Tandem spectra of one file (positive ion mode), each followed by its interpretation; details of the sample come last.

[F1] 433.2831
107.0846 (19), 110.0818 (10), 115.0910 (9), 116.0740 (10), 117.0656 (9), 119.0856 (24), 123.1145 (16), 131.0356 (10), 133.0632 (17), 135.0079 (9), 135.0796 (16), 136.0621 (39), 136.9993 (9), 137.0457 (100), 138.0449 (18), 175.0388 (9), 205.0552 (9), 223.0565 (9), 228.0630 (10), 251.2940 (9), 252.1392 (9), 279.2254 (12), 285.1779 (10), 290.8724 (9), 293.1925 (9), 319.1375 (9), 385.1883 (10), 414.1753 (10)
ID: Low-mass fragments fit 136.0621 C5H6N5+, 119.0856 C9H11+, 117.0656 C4H9N2O2+. Commonly read as 136.0621 (protonated adenine), though other structures fit. Formula: undetermined. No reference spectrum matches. It comes off at 341 s.

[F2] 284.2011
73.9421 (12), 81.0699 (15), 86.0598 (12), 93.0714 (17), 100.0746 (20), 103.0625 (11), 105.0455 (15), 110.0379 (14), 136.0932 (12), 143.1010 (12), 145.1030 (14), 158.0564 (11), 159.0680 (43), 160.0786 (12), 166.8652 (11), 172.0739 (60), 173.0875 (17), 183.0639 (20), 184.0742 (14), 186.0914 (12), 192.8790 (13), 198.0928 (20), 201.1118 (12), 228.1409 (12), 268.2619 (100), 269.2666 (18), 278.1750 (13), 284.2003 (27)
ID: Ion formula probably C19H26NO+. Much of the strong signal is not assigned to this ion. It comes off at 366 s.

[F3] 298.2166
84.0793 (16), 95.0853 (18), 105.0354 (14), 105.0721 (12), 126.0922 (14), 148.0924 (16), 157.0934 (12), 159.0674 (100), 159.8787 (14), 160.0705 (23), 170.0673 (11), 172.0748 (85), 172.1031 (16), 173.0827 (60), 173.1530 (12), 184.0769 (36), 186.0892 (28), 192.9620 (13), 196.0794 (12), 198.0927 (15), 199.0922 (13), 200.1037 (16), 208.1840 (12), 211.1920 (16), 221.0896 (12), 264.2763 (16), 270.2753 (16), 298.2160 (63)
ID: Low-mass fragments fit 126.0922 C7H12NO+, 95.0853 C7H11+. Formula: undetermined. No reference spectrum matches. It comes off at 402 s.

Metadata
Organism: Homo sapiens sputum microbiota
Instrument: maXis
Material: cystic fibrosis sputum
Treatment: sputum alone (no food)
Study: CF Sputum vs. Food
